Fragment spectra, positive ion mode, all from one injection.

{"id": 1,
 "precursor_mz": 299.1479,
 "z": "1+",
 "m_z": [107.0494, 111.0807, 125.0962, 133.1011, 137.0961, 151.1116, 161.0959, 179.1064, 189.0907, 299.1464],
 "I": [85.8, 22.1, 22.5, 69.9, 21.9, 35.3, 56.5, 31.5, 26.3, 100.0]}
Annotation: Low-mass fragments fit 151.1116 C10H15O+, 137.0961 C9H13O+, 133.1011 C10H13+, 125.0962 C8H13O+, 111.0807 C7H11O+, 107.0494 C7H7O+. No confident formula. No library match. Retention 3.0 min.

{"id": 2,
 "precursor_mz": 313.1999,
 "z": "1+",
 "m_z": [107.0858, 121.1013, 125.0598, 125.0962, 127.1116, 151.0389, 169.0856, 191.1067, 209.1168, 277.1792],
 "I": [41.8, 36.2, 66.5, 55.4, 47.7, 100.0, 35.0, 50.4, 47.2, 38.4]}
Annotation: Low-mass fragments fit 127.1116 C8H15O+, 125.0962 C8H13O+, 125.0598 C7H9O2+, 107.0858 C8H11+. No confident formula. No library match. Retention 3.0 min.

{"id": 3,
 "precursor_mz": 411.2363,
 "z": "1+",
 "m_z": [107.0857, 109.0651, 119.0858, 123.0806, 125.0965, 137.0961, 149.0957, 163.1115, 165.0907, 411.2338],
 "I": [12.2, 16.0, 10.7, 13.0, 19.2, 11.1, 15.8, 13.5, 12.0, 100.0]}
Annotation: Low-mass fragments fit 163.1115 C11H15O+, 137.0961 C9H13O+, 125.0965 C8H13O+, 123.0806 C8H11O+, 119.0858 C9H11+, 109.0651 C7H9O+, 107.0857 C8H11+. No confident formula. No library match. Retention 3.0 min.

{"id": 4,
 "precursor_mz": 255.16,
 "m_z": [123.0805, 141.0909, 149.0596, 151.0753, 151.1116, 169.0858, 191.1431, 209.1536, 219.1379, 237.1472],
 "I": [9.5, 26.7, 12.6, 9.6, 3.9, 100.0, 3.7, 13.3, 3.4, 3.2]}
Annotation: Low-mass fragments fit 141.0909 C8H13O2+, 123.0805 C8H11O+. No confident formula. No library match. Retention 3.0 min.

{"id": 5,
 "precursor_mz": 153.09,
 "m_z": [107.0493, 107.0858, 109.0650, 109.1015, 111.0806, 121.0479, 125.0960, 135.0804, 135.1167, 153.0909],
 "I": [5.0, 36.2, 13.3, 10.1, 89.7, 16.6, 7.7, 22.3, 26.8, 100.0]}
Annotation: Low-mass fragments fit 135.0804 C9H11O+, 125.0960 C8H13O+, 111.0806 C7H11O+, 109.1015 C8H13+, 109.0650 C7H9O+, 107.0858 C8H11+, 107.0493 C7H7O+. No confident formula. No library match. Retention 3.0 min.

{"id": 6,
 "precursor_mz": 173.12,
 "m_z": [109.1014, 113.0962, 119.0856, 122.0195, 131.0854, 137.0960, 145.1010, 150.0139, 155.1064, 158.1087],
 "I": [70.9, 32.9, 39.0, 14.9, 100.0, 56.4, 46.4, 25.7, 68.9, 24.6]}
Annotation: Low-mass fragments fit 145.1010 C11H13+, 131.0854 C10H11+, 119.0856 C9H11+. No confident formula. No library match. Retention 3.1 min.

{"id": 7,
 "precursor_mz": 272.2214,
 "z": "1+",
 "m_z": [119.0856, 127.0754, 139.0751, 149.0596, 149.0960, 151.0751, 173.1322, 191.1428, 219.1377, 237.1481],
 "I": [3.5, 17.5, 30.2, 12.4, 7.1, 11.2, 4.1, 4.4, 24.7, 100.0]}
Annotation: Low-mass fragments fit 127.0754 C7H11O2+. No confident formula. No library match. Retention 3.1 min.

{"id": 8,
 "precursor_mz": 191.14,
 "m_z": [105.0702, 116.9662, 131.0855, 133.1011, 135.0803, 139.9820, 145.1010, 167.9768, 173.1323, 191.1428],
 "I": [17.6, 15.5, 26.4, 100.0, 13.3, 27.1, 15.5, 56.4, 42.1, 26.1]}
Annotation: Low-mass fragments fit 145.1010 C11H13+, 133.1011 C10H13+, 131.0855 C10H11+. No confident formula. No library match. Retention 3.1 min.

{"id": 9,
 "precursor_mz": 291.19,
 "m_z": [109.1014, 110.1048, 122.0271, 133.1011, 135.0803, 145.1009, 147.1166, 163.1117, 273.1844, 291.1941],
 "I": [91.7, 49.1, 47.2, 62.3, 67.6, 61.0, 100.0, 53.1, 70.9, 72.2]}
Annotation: Low-mass fragments fit 147.1166 C11H15+, 145.1009 C11H13+, 133.1011 C10H13+, 109.1014 C8H13+. No confident formula. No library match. Retention 3.1 min.

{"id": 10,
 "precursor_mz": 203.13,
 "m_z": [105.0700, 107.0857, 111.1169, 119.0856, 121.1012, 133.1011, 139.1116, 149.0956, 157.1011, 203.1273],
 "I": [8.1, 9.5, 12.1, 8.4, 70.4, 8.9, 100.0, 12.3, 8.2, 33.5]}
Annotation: Low-mass fragments fit 157.1011 C12H13+, 133.1011 C10H13+, 111.1169 C8H15+. No confident formula. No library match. Retention 3.1 min.

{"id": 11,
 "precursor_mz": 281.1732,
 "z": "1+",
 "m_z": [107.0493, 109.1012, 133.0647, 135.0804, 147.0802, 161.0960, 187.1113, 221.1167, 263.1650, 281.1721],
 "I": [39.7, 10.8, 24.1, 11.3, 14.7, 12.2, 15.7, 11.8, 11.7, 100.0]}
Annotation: Low-mass fragments fit 135.0804 C9H11O+, 109.1012 C8H13+, 107.0493 C7H7O+. No confident formula. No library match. Retention 3.1 min.

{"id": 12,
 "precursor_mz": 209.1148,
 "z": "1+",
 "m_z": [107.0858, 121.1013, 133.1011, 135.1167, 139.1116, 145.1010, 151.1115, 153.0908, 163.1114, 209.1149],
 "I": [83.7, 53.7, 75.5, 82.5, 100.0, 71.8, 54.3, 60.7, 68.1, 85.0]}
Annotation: Low-mass fragments fit 139.1116 C9H15O+. No confident formula. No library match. Retention 3.1 min.

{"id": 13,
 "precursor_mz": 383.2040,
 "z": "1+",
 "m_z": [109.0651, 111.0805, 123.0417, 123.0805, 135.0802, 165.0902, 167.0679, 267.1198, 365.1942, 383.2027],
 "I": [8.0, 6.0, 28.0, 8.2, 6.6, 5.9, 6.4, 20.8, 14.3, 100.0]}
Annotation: Low-mass fragments fit 135.0802 C9H11O+, 123.0805 C8H11O+, 111.0805 C7H11O+, 109.0651 C7H9O+. No confident formula. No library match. Retention 3.1 min.

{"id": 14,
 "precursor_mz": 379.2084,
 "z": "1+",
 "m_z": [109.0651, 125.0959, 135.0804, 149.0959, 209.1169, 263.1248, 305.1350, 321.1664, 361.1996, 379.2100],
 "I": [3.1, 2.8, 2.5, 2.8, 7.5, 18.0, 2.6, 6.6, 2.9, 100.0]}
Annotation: Low-mass fragments fit 149.0959 C10H13O+, 135.0804 C9H11O+, 125.0959 C8H13O+, 109.0651 C7H9O+. No confident formula. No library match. Retention 3.1 min.

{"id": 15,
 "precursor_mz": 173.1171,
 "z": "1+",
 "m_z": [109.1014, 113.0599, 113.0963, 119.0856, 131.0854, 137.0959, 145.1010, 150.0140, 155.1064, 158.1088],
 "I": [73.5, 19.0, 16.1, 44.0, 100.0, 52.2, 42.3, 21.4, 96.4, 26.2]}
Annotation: Low-mass fragments fit 155.1064 C9H15O2+, 113.0963 C7H13O+, 113.0599 C6H9O2+, 109.1014 C8H13+. No confident formula. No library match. Retention 3.1 min.

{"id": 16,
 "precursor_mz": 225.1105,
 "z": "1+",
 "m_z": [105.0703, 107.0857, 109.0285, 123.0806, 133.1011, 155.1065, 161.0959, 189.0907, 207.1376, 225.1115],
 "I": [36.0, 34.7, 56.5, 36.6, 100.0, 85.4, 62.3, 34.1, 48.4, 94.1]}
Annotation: Low-mass fragments fit 155.1065 C9H15O2+, 133.1011 C10H13+, 123.0806 C8H11O+, 109.0285 C6H5O2+, 107.0857 C8H11+. No confident formula. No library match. Retention 3.1 min.

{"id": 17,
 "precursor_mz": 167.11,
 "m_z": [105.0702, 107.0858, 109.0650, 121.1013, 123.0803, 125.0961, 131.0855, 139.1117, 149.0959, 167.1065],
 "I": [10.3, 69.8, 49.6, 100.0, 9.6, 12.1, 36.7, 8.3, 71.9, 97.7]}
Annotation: No confident formula. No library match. Retention 3.2 min.

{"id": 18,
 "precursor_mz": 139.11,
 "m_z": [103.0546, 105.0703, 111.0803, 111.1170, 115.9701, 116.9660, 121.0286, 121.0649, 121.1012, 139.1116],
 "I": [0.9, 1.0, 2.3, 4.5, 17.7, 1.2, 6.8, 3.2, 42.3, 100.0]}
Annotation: Low-mass fragments fit 111.1170 C8H15+, 111.0803 C7H11O+. No confident formula. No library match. Retention 3.2 min.

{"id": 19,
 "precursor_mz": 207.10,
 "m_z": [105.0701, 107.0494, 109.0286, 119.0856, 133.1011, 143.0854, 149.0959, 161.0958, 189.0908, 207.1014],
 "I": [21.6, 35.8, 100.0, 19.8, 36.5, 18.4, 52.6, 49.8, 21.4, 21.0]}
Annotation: Low-mass fragments fit 149.0959 C10H13O+, 143.0854 C11H11+, 133.1011 C10H13+, 119.0856 C9H11+, 109.0286 C6H5O2+, 107.0494 C7H7O+, 105.0701 C8H9+. No confident formula. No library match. Retention 3.2 min.

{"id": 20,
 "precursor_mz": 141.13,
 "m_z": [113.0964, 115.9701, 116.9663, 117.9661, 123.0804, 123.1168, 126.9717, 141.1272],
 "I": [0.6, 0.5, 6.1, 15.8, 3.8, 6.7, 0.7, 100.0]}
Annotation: No confident formula. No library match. Retention 3.2 min.

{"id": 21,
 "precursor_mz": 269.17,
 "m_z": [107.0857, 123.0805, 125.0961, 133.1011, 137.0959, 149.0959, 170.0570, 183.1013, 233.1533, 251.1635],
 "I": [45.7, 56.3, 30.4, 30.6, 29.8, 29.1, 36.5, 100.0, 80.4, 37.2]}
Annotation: Low-mass fragments fit 133.1011 C10H13+, 125.0961 C8H13O+, 123.0805 C8H11O+, 107.0857 C8H11+. No confident formula. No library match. Retention 3.2 min.

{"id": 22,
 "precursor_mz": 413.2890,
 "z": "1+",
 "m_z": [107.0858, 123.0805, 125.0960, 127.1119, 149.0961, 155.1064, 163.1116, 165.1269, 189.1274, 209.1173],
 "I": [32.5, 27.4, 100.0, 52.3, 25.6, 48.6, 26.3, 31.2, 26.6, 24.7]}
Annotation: Low-mass fragments fit 163.1116 C11H15O+, 155.1064 C9H15O2+, 149.0961 C10H13O+, 127.1119 C8H15O+, 125.0960 C8H13O+, 123.0805 C8H11O+, 107.0858 C8H11+. No confident formula. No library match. Retention 3.2 min.

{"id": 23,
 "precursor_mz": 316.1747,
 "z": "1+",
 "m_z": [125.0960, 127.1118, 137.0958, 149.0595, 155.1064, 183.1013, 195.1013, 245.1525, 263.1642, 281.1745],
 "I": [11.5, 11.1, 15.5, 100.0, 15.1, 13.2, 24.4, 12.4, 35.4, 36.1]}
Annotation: Low-mass fragments fit 155.1064 C9H15O2+, 127.1118 C8H15O+, 125.0960 C8H13O+. No confident formula. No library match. Retention 3.2 min.

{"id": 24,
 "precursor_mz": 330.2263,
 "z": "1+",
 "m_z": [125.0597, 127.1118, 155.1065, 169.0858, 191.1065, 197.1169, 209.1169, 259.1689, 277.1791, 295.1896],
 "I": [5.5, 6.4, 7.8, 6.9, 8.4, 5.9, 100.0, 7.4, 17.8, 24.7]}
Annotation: Low-mass fragments fit 155.1065 C9H15O2+, 127.1118 C8H15O+, 125.0597 C7H9O2+. No confident formula. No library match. Retention 3.2 min.

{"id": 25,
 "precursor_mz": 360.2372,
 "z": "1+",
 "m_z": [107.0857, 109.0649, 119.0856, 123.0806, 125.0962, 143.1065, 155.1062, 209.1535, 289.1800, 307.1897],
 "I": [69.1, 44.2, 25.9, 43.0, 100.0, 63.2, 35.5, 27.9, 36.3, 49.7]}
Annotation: Low-mass fragments fit 143.1065 C8H15O2+, 125.0962 C8H13O+, 123.0806 C8H11O+, 119.0856 C9H11+, 109.0649 C7H9O+, 107.0857 C8H11+. No confident formula. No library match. Retention 3.2 min.

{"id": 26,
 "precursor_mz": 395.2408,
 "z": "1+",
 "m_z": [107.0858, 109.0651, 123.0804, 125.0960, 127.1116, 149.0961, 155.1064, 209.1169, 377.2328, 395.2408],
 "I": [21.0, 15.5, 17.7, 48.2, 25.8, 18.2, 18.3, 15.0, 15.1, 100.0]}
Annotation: Low-mass fragments fit 155.1064 C9H15O2+, 149.0961 C10H13O+, 127.1116 C8H15O+, 125.0960 C8H13O+, 123.0804 C8H11O+, 109.0651 C7H9O+, 107.0858 C8H11+. No confident formula. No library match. Retention 3.2 min.

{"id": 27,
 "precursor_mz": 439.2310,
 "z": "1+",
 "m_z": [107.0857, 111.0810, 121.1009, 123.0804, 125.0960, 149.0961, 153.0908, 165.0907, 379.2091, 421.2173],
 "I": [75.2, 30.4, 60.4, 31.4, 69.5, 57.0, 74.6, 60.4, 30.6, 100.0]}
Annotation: Low-mass fragments fit 149.0961 C10H13O+, 125.0960 C8H13O+, 123.0804 C8H11O+, 111.0810 C7H11O+, 107.0857 C8H11+. No confident formula. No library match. Retention 3.2 min.

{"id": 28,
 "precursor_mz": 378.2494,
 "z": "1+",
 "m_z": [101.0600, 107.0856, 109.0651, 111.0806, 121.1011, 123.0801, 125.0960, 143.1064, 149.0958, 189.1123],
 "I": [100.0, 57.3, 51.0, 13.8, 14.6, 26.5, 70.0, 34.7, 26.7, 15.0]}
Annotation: Low-mass fragments fit 149.0958 C10H13O+, 143.1064 C8H15O2+, 125.0960 C8H13O+, 111.0806 C7H11O+, 109.0651 C7H9O+, 107.0856 C8H11+, 101.0600 C5H9O2+. No confident formula. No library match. Retention 3.2 min.

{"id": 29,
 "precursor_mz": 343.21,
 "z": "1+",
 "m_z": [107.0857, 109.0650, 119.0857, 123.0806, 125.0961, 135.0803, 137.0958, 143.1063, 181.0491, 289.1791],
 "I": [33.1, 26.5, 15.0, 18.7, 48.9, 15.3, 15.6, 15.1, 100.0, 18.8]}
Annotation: Low-mass fragments fit 137.0958 C9H13O+, 135.0803 C9H11O+, 125.0961 C8H13O+, 123.0806 C8H11O+, 119.0857 C9H11+, 109.0650 C7H9O+, 107.0857 C8H11+. No confident formula. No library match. Retention 3.2 min.

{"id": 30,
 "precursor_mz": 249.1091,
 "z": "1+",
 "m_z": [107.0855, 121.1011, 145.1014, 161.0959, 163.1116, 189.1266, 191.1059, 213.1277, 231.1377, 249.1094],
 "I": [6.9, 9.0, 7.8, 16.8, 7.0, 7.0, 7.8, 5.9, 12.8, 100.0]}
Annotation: Low-mass fragments fit 163.1116 C11H15O+, 107.0855 C8H11+. No confident formula. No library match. Retention 3.2 min.

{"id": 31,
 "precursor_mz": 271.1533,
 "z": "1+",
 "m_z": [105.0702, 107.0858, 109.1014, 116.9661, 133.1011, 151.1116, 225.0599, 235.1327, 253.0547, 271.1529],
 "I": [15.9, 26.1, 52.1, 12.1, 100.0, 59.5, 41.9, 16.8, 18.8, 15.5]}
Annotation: Low-mass fragments fit 151.1116 C10H15O+, 133.1011 C10H13+, 109.1014 C8H13+, 107.0858 C8H11+, 105.0702 C8H9+. No confident formula. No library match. Retention 3.3 min.

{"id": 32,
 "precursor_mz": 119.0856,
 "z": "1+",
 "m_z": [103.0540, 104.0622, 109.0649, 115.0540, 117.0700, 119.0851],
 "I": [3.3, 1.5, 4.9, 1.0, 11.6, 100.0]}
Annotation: Low-mass fragments fit 117.0700 C9H9+, 103.0540 C8H7+. No confident formula. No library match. Retention 3.3 min.

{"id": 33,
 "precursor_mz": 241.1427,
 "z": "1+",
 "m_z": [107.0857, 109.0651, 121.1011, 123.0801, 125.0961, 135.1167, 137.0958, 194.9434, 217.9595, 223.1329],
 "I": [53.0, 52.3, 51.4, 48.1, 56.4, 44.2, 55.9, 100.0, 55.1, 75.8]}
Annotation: Low-mass fragments fit 137.0958 C9H13O+, 135.1167 C10H15+, 125.0961 C8H13O+, 109.0651 C7H9O+, 107.0857 C8H11+. No confident formula. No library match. Retention 3.3 min.

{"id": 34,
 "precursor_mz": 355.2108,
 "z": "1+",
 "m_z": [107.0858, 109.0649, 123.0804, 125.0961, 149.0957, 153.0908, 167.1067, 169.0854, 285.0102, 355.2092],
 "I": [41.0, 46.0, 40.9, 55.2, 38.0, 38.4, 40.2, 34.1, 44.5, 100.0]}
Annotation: Low-mass fragments fit 125.0961 C8H13O+, 123.0804 C8H11O+, 109.0649 C7H9O+, 107.0858 C8H11+. No confident formula. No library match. Retention 3.3 min.

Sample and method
The study covers: Homo sapiens, Felis catus
Mass spectrometer: qExactive
Extract: 70% methanol swab extract
Method: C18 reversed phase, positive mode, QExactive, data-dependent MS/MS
Dataset: Fermentation Festival Samples GNPS
